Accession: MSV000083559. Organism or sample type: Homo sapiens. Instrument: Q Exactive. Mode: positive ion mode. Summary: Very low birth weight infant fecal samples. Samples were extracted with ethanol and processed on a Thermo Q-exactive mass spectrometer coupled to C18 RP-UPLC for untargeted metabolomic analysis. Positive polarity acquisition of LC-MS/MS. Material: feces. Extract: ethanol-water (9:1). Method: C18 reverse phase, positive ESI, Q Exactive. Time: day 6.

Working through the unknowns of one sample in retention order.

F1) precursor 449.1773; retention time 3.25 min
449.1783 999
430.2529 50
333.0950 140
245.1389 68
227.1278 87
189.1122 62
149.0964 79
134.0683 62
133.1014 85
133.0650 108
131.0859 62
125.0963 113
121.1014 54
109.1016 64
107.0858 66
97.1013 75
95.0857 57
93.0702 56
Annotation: Ion C21H30NaO9+, likely [M+Na]+ of C21H30O9; structure open. Another ion of the same compound would help confirm this. Estimated probability 0.72.
Peaks: 449.1783: precursor; 333.0950: C15H18NaO7+; 245.1389: C12H21O5+; 227.1278: C12H19O4+; 189.1122: C9H17O4+; 149.0964: C10H13O+; 133.1014: C10H13+; 133.0650: C9H9O+; 131.0859: C10H11+; 125.0963: C8H13O+; 121.1014: C9H13+; 109.1016: C8H13+; 107.0858: C8H11+; 97.1013: C7H13+; 95.0857: C7H11+; 93.0702: C7H9+

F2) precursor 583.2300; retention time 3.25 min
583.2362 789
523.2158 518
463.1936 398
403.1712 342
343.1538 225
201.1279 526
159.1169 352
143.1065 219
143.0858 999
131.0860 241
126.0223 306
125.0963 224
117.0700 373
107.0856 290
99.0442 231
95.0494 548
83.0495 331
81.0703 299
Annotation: By mass alone: 159.1169 C12H15+, 143.0858 C11H11+, 131.0860 C10H11+, 117.0700 C9H9+, 107.0856 C8H11+, 81.0703 C6H9+. No formula scored well. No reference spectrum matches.

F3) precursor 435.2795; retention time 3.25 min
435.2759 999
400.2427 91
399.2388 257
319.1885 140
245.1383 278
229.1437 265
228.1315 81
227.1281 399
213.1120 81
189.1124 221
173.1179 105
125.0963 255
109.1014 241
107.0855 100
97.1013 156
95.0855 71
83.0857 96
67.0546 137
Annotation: By mass alone: 173.1179 C9H17O3+, 109.1014 C8H13+, 107.0855 C8H11+, 97.1013 C7H13+, 95.0855 C7H11+, 83.0857 C6H11+, 67.0546 C5H7+. No formula scored well. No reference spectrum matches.

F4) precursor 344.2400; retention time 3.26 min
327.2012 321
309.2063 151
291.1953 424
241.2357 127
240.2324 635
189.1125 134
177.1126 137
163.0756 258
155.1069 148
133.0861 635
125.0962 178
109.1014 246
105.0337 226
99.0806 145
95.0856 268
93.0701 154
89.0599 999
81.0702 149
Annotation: By mass alone: 109.1014 C8H13+, 95.0856 C7H11+, 93.0701 C7H9+, 89.0599 C4H9O2+, 81.0702 C6H9+. Commonly read as 89.0599 (polyethylene glycol unit), though other structures fit. No formula scored well. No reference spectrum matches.

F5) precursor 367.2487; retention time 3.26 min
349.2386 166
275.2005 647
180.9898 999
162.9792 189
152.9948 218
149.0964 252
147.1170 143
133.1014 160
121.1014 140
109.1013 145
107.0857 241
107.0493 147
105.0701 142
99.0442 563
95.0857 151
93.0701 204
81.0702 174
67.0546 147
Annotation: The ion is C21H35O5+. Estimated probability 1.00.
Peaks: 349.2386: C21H33O4+ loss of H2O; 275.2005: C18H27O2+ loss of C3H8O3; 149.0964: C10H13O+; 147.1170: C11H15+; 133.1014: C10H13+; 121.1014: C9H13+; 109.1013: C8H13+; 107.0857: C8H11+; 107.0493: C7H7O+; 105.0701: C8H9+; 99.0442: C5H7O2+; 95.0857: C7H11+; 93.0701: C7H9+; 81.0702: C6H9+; 67.0546: C5H7+

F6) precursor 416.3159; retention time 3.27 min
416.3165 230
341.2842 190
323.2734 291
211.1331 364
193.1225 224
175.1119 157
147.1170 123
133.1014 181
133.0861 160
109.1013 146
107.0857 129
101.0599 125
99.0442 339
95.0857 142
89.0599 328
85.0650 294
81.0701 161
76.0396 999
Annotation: Likely Glycolithocholic acid, CC(CCC(=O)NCC(=O)O)C1CCC2C3CCC4CC(O)CCC4(C)C3CCC12C or a close isomer (C26H43NO4, [M+H-H2O]+). Class: Steroids and steroid derivatives. Estimated probability 0.75.
Peaks: 416.3165: precursor; 341.2842: C24H37O+ loss of C2H5NO2; 323.2734: C24H35+ loss of C2H7NO3; 211.1331: C12H19O3+; 193.1225: C12H17O2+; 175.1119: C12H15O+; 147.1170: C11H15+; 133.1014: C10H13+; 109.1013: C8H13+; 107.0857: C8H11+; 101.0599: C5H9O2+; 99.0442: C5H7O2+; 95.0857: C7H11+; 85.0650: C5H9O+; 81.0701: C6H9+; 76.0396: C2H6NO2+

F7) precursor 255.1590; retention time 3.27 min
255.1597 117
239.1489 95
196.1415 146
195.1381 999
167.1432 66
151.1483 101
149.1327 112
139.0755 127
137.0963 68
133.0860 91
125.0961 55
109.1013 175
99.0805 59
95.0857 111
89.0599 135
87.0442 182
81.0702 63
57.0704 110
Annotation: Ion C14H23O4+, likely [M+H]+ of C14H22O4; structure open. Estimated probability 0.89.
Peaks: 255.1597: precursor; 195.1381: C12H19O2+ loss of C2H4O2; 167.1432: C11H19O+ loss of C3H4O3; 151.1483: C11H19+; 149.1327: C11H17+; 139.0755: C8H11O2+; 137.0963: C9H13O+; 125.0961: C8H13O+; 109.1013: C8H13+; 99.0805: C6H11O+; 95.0857: C7H11+; 87.0442: C4H7O2+; 81.0702: C6H9+; 57.0704: C4H9+

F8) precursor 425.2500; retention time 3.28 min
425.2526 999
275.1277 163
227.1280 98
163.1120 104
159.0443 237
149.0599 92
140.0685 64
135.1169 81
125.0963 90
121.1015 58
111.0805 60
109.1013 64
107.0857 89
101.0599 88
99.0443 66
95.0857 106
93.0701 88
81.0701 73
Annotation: Tentative composition C21H38NaO7+. This scan alone may not settle the call. Estimated probability 0.72.
Peaks: 425.2526: precursor; 227.1280: C12H19O4+; 163.1120: C11H15O+; 159.0443: C10H7O2+; 149.0599: C9H9O2+; 135.1169: C10H15+; 125.0963: C8H13O+; 121.1015: C9H13+; 111.0805: C7H11O+; 109.1013: C8H13+; 107.0857: C8H11+; 101.0599: C5H9O2+; 99.0443: C5H7O2+; 95.0857: C7H11+; 93.0701: C7H9+; 81.0701: C6H9+

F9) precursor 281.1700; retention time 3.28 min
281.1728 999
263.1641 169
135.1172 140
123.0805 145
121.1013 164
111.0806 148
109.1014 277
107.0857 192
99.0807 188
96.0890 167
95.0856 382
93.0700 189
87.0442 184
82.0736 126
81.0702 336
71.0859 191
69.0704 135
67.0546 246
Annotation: By mass alone: 135.1172 C10H15+, 121.1013 C9H13+, 109.1014 C8H13+, 107.0857 C8H11+, 95.0856 C7H11+, 93.0700 C7H9+, 87.0442 C4H7O2+, 81.0702 C6H9+, 71.0859 C5H11+, 69.0704 C5H9+, 67.0546 C5H7+. Ranked ion formulas (unconfirmed): C11H25N2O6+ 0.13. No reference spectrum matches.

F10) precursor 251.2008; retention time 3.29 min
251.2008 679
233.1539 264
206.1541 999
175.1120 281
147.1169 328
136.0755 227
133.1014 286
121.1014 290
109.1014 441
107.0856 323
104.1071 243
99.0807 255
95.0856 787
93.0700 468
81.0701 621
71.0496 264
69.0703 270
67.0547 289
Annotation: Ion C16H27O2+, likely [M+H]+ of C16H26O2; structure open. Estimated probability 0.75.
Peaks: 251.2008: precursor; 147.1169: C11H15+; 133.1014: C10H13+; 121.1014: C9H13+; 109.1014: C8H13+; 107.0856: C8H11+; 99.0807: C6H11O+; 95.0856: C7H11+; 93.0700: C7H9+; 81.0701: C6H9+; 71.0496: C4H7O+; 69.0703: C5H9+; 67.0547: C5H7+

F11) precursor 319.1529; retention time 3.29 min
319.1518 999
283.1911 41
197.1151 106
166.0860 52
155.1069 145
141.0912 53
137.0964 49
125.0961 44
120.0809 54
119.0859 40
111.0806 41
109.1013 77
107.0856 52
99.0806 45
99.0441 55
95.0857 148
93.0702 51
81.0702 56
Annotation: By mass alone: 120.0809 C8H10N+, 119.0859 C9H11+, 109.1013 C8H13+, 107.0856 C8H11+, 95.0857 C7H11+, 93.0702 C7H9+, 81.0702 C6H9+. Commonly read as 120.0809 (phenylalanine immonium), though other structures fit. No formula scored well. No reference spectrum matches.

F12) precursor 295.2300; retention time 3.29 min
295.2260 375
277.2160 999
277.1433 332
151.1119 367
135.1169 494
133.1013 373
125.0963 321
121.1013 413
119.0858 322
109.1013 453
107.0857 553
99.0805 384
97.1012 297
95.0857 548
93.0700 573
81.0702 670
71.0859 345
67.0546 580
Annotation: By mass alone: 95.0857 C7H11+, 93.0700 C7H9+, 81.0702 C6H9+, 71.0859 C5H11+, 67.0546 C5H7+. No formula scored well. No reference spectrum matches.

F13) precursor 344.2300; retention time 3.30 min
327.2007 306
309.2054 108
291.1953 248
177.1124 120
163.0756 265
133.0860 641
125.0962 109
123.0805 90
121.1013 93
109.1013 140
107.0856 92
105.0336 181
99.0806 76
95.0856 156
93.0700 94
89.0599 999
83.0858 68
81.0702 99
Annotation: Likely heptaethylene glycol, OCCOCCOCCOCCOCCOCCOCCO (C14H30O8, [M+NH4]+). This scan alone may not settle the call. Estimated probability 0.76.
Candidates for C14H30O8 [M+NH4]+, with the chance of each: heptaethylene glycol, OCCOCCOCCOCCOCCOCCOCCO 76%; not listed 24%
Peaks: 327.2007: C14H31O8+ loss of NH3; 177.1124: C8H17O4+; 163.0756: C10H11O2+; 133.0860: C6H13O3+; 125.0962: C8H13O+; 123.0805: C8H11O+; 121.1013: C9H13+; 109.1013: C8H13+; 107.0856: C8H11+; 105.0336: C7H5O+; 99.0806: C6H11O+; 95.0856: C7H11+; 93.0700: C7H9+; 89.0599: C4H9O2+; 83.0858: C6H11+; 81.0702: C6H9+

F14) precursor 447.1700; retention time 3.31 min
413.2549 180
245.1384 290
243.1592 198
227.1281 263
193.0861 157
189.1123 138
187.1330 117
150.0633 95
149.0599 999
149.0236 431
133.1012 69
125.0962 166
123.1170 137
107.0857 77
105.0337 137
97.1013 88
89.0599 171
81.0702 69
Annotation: By mass alone: 133.1012 C10H13+, 123.1170 C9H15+, 107.0857 C8H11+, 97.1013 C7H13+, 89.0599 C4H9O2+, 81.0702 C6H9+. Commonly read as 89.0599 (polyethylene glycol unit), though other structures fit. No formula scored well. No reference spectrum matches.

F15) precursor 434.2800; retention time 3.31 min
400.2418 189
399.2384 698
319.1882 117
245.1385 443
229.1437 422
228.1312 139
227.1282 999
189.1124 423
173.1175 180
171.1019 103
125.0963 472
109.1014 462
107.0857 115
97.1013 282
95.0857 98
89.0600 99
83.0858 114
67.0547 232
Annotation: By mass alone: 109.1014 C8H13+, 107.0857 C8H11+, 97.1013 C7H13+, 95.0857 C7H11+, 89.0600 C4H9O2+, 83.0858 C6H11+, 67.0547 C5H7+. No formula scored well. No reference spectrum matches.

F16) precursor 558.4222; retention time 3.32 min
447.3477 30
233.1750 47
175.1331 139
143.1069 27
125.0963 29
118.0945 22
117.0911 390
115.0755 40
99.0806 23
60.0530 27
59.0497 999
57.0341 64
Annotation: Likely PPG (9), CC(O)COC(C)COC(C)COC(C)COC(C)COC(C)COC(C)COC(C)COC(C)CO (C27H56O10, [M+NH4]+). Class: Organooxygen compounds. Estimated probability 0.90.
Candidates for C27H56O10 [M+NH4]+, with the chance of each: PPG (9), CC(O)COC(C)COC(C)COC(C)COC(C)COC(C)COC(C)COC(C)COC(C)CO 90%; not listed 10%
Peaks: 233.1750: C12H25O4+; 175.1331: C9H19O3+; 117.0911: C6H13O2+; 59.0497: C3H7O+; 57.0341: C3H5O+

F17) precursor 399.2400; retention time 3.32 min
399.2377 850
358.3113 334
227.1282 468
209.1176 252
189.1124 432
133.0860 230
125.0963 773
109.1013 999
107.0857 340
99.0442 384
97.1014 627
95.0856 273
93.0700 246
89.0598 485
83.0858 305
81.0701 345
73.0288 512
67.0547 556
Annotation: Ion C21H35O7+, likely [M+H]+ of C21H34O7; structure open. Estimated probability 0.85.
Peaks: 399.2377: precursor; 227.1282: C12H19O4+; 209.1176: C12H17O3+; 189.1124: C9H17O4+; 133.0860: C6H13O3+; 125.0963: C8H13O+; 109.1013: C8H13+; 107.0857: C8H11+; 99.0442: C5H7O2+; 97.1014: C7H13+; 95.0856: C7H11+; 93.0700: C7H9+; 89.0598: C4H9O2+; 83.0858: C6H11+; 81.0701: C6H9+; 73.0288: C3H5O2+; 67.0547: C5H7+

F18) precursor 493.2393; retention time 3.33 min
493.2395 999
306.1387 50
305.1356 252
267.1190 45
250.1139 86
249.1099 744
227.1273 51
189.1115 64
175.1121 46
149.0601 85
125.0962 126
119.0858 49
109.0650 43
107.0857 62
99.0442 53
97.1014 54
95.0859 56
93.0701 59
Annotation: Ion C24H38NaO9+, likely [M+Na]+ of C24H38O9; structure open. Estimated probability 0.85.
Peaks: 493.2395: precursor; 305.1356: C15H22NaO5+; 267.1190: C12H20NaO5+; 249.1099: C12H18NaO4+; 227.1273: C12H19O4+; 189.1115: C9H17O4+; 175.1121: C12H15O+; 149.0601: C9H9O2+; 125.0962: C8H13O+; 119.0858: C9H11+; 109.0650: C7H9O+; 107.0857: C8H11+; 99.0442: C5H7O2+; 97.1014: C7H13+; 95.0859: C7H11+; 93.0701: C7H9+

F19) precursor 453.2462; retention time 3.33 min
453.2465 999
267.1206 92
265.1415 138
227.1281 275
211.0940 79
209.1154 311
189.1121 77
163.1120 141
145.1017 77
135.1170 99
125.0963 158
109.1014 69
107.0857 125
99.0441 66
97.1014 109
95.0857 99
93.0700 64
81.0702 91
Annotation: Tentative composition C24H37O8+. Another ion of the same compound would help confirm this. Estimated probability 0.61.
Peaks: 453.2465: precursor; 227.1281: C12H19O4+; 189.1121: C9H17O4+; 163.1120: C11H15O+; 145.1017: C11H13+; 135.1170: C10H15+; 125.0963: C8H13O+; 109.1014: C8H13+; 107.0857: C8H11+; 99.0441: C5H7O2+; 97.1014: C7H13+; 95.0857: C7H11+; 93.0700: C7H9+; 81.0702: C6H9+

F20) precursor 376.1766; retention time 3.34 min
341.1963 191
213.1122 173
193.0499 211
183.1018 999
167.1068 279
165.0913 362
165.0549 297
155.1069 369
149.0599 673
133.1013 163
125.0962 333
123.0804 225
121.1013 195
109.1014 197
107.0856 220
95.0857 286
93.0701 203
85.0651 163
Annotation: Tentative composition C20H26NO6+. This scan alone may not settle the call. Estimated probability 0.78.
Peaks: 213.1122: C11H17O4+; 193.0499: C10H9O4+; 183.1018: C10H15O3+; 167.1068: C10H15O2+; 165.0913: C10H13O2+; 165.0549: C9H9O3+; 155.1069: C9H15O2+; 149.0599: C9H9O2+; 133.1013: C10H13+; 125.0962: C8H13O+; 123.0804: C8H11O+; 121.1013: C9H13+; 109.1014: C8H13+; 107.0856: C8H11+; 95.0857: C7H11+; 93.0701: C7H9+; 85.0651: C5H9O+

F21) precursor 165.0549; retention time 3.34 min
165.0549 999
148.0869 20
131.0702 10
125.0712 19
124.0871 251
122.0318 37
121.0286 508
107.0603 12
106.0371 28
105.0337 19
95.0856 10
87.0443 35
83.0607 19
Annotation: Tentative composition C9H9O3+. Estimated probability 0.67.
Peaks: 165.0549: precursor; 121.0286: C7H5O2+ loss of C2H4O

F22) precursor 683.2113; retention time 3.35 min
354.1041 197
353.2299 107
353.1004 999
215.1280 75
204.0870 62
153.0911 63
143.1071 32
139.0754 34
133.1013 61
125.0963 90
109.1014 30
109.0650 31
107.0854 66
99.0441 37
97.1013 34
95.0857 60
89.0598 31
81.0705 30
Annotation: Tentative composition C36H36NaO12+. Another ion of the same compound would help confirm this. Estimated probability 0.72.
Peaks: 215.1280: C11H19O4+; 153.0911: C9H13O2+; 133.1013: C10H13+; 125.0963: C8H13O+; 107.0854: C8H11+; 95.0857: C7H11+

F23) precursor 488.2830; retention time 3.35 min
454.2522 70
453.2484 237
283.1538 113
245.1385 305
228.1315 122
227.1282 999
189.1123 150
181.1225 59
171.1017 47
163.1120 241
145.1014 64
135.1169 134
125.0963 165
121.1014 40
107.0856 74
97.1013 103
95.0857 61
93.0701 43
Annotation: Losses from the precursor: H2O + NH3 to 453.2484. By mass alone: 145.1014 C11H13+, 135.1169 C10H15+, 107.0856 C8H11+, 97.1013 C7H13+, 95.0857 C7H11+. No formula scored well. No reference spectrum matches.

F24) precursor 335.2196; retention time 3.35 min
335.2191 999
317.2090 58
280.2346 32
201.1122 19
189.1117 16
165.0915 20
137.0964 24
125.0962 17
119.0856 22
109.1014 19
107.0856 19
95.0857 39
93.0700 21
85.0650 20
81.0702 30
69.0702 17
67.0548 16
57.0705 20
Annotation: Tentative composition C18H32NaO4+. Estimated probability 0.90.
Peaks: 335.2191: precursor; 317.2090: C18H30NaO3+ loss of H2O; 201.1122: C10H17O4+; 189.1117: C9H17O4+; 165.0915: C10H13O2+; 137.0964: C9H13O+; 125.0962: C8H13O+; 119.0856: C9H11+; 109.1014: C8H13+; 107.0856: C8H11+; 95.0857: C7H11+; 93.0700: C7H9+; 85.0650: C5H9O+; 81.0702: C6H9+; 69.0702: C5H9+; 67.0548: C5H7+; 57.0705: C4H9+

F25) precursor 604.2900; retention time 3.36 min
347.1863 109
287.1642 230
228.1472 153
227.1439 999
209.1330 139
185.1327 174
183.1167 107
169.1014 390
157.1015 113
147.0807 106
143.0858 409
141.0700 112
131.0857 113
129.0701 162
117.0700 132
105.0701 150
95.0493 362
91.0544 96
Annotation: By mass alone: 169.1014 C13H13+, 157.1015 C12H13+, 143.0858 C11H11+, 141.0700 C11H9+, 131.0857 C10H11+, 129.0701 C10H9+, 117.0700 C9H9+, 105.0701 C8H9+, 91.0544 C7H7+. Ranked ion formulas (unconfirmed): C35H42NO8+ 0.13. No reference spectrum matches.
